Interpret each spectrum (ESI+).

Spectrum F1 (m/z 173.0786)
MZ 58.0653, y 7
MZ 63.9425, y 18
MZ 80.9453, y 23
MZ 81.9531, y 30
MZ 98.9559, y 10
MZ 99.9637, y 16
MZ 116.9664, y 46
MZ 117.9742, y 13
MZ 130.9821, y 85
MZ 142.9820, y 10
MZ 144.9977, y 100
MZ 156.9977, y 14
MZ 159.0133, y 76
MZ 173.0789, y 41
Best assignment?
Best ion formula, uncertain: C6H14NaO4+. Some main peaks are unassigned, so the spectrum may be mixed. Retention 1812 s.

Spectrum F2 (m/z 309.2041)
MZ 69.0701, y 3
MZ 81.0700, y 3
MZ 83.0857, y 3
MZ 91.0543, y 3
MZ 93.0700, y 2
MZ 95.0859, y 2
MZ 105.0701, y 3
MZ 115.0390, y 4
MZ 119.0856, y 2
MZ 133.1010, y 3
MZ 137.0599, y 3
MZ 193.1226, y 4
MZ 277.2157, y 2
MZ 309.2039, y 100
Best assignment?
[M+Na]+ of C16H30O4, probably 2,2,4-Trimethyl-1,3-pentadienol diisobutyrate, CC(C)C(=O)OCC(C)(C)C(OC(=O)C(C)C)C(C)C. This scan alone may not settle the call. Retention 1812 s.
Possible structures for C16H30O4 [M+Na]+ (probability): 2,2,4-Trimethyl-1,3-pentadienol diisobutyrate, CC(C)C(=O)OCC(C)(C)C(OC(=O)C(C)C)C(C)C: 0.75 | 3-butanoyloxydodecanoic acid, CCCCCCCCCC(CC(=O)O)OC(=O)CCC: 0.04 | (3-butanoyloxy-2,2,4-trimethylpentyl) butanoate, CCCC(=O)OCC(C)(C)C(OC(=O)CCC)C(C)C: 0.03 | none of these: 0.18

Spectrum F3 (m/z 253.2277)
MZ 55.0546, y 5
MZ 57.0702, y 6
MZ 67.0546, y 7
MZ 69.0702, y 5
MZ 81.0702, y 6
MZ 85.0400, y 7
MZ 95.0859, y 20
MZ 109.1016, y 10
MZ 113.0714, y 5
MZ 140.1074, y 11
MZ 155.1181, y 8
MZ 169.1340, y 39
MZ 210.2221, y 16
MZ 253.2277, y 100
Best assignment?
Fragment formulas: 210.2221 C14H28N+, 169.1340 C9H17N2O+, 140.1074 C8H14NO+, 95.0859 C7H11+. Best ion formula, uncertain: C15H29N2O+. Retention 1813 s.

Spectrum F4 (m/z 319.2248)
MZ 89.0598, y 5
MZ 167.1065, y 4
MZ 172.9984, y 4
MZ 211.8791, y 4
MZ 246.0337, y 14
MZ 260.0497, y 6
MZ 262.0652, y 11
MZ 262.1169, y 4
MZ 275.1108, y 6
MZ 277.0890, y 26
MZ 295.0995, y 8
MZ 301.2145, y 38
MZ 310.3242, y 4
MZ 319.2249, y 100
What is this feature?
Ion formula C18H32NaO3+; adduct and structure open. This scan alone may not settle the call. Retention 1813 s.

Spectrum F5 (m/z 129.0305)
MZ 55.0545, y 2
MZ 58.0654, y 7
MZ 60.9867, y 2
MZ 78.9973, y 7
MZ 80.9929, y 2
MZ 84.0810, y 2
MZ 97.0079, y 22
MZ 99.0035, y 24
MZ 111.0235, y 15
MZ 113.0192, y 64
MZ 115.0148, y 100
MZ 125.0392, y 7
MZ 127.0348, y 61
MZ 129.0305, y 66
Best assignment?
Reads as magnesium adduct ion (MgC6H5N2+). Retention 1814 s.

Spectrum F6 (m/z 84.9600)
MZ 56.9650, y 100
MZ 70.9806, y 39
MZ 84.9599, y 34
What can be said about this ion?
Reads as calcium adduct ion (CaCHO2+). Retention 1815 s.

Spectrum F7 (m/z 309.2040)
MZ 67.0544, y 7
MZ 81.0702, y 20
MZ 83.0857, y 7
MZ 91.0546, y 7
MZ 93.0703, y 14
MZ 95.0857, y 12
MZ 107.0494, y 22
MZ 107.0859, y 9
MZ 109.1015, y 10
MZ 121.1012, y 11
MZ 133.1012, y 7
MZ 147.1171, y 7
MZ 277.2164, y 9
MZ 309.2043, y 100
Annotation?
Tentatively 2,2,4-Trimethyl-1,3-pentadienol diisobutyrate, CC(C)C(=O)OCC(C)(C)C(OC(=O)C(C)C)C(C)C (C16H30O4, [M+Na]+). This scan alone may not settle the call. Retention 1815 s.
Possible structures for C16H30O4 [M+Na]+ (probability): 2,2,4-Trimethyl-1,3-pentadienol diisobutyrate, CC(C)C(=O)OCC(C)(C)C(OC(=O)C(C)C)C(C)C: 0.65 | 3-butanoyloxydodecanoic acid, CCCCCCCCCC(CC(=O)O)OC(=O)CCC: 0.13 | none of these: 0.22

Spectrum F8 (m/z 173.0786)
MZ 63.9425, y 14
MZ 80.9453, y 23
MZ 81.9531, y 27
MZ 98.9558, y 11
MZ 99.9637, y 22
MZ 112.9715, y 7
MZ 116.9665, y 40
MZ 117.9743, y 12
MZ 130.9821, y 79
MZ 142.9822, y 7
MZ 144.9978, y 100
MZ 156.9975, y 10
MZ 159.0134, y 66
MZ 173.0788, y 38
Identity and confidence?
Best ion formula, uncertain: C6H14NaO4+. Some main peaks are unassigned, so the spectrum may be mixed. Retention 1815 s.

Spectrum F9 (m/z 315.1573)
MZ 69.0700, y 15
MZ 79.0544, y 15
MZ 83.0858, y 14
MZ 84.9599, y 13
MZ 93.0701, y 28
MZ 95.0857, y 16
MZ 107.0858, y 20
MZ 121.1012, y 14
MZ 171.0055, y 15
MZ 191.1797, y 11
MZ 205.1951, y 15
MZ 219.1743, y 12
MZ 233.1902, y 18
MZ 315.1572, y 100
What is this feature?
Peaks explained: 107.0858 C8H11+, 93.0701 C7H9+. C17H24NaO4+; most likely C17H24O4 as [M+Na]+. No structure assigned. Retention 1816 s.

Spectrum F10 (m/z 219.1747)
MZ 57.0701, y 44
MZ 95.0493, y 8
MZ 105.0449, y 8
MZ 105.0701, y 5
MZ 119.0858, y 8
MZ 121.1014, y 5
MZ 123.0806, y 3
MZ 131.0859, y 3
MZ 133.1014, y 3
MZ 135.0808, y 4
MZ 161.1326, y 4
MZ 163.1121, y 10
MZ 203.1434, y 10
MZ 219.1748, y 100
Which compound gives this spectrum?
Main product ions: 203.1434 C14H19O+, 57.0701 C4H9+. C15H23O+; most likely C15H22O as [M+H]+. No structure assigned. Retention 1816 s.
Possible structures (probability): 3,5-Di-tert-butylbenzaldehyde, CC(C)(C)c1cc(C=O)cc(C(C)(C)C)c1 as [M+H]+: 0.14 | 3,5-Di-tert-butyl-4-hydroxybenzyl alcohol, CC(C)(C)c1cc(CO)cc(C(C)(C)C)c1O as [M+H-H2O]+: 0.03 | none of these: 0.83

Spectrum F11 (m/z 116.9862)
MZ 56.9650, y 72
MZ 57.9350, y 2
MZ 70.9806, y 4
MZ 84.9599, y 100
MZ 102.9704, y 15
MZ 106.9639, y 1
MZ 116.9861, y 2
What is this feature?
Likely inorganic or metal-containing ion. Retention 1817 s.

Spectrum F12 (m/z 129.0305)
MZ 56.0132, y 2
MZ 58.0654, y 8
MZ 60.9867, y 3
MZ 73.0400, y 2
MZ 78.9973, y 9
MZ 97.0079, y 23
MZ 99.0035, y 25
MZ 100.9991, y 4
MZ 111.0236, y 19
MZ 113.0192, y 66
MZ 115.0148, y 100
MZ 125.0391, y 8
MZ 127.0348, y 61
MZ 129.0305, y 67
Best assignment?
Reads as magnesium adduct ion (MgC6H5N2+). Retention 1817 s.

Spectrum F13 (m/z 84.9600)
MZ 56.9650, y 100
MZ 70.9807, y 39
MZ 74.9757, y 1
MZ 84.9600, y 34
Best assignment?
Reads as calcium adduct ion (CaCHO2+). Retention 1818 s.

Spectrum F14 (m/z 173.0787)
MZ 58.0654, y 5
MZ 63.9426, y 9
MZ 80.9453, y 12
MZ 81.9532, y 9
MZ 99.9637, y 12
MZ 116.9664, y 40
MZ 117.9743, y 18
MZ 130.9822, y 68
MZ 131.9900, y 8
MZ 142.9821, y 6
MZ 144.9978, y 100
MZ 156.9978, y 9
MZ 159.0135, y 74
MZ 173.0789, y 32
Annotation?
Best ion formula, uncertain: C6H14NaO4+. Some main peaks are unassigned, so the spectrum may be mixed. Retention 1818 s.

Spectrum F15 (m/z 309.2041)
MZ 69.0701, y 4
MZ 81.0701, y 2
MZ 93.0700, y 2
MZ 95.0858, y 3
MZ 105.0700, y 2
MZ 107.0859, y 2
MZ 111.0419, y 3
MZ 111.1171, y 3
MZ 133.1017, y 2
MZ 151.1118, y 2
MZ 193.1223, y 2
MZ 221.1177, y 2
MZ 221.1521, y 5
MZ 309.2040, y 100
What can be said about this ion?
Peaks explained: 221.1521 C12H22NaO2+, 111.0419 C4H8NaO2+, 95.0858 C7H11+, 69.0701 C5H9+. [M+Na]+ of C16H30O4, probably 2,2,4-Trimethyl-1,3-pentadienol diisobutyrate, CC(C)C(=O)OCC(C)(C)C(OC(=O)C(C)C)C(C)C. Likely class: Carboxylic acids and derivatives. Retention 1819 s.
Possible structures for C16H30O4 [M+Na]+ (probability): 2,2,4-Trimethyl-1,3-pentadienol diisobutyrate, CC(C)C(=O)OCC(C)(C)C(OC(=O)C(C)C)C(C)C: 0.82 | 3-butanoyloxydodecanoic acid, CCCCCCCCCC(CC(=O)O)OC(=O)CCC: 0.05 | none of these: 0.13

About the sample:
Sample origin: Mus musculus
Instrument: Orbitrap ID-X
Preparation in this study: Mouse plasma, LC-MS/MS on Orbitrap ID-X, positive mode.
Sample metadata: method: positive mode, Orbitrap ID-X; time: 1 h; material: plasma; treatment: Daboia russelii venom
Data set: Snake Metabolomics bothrops Daboia
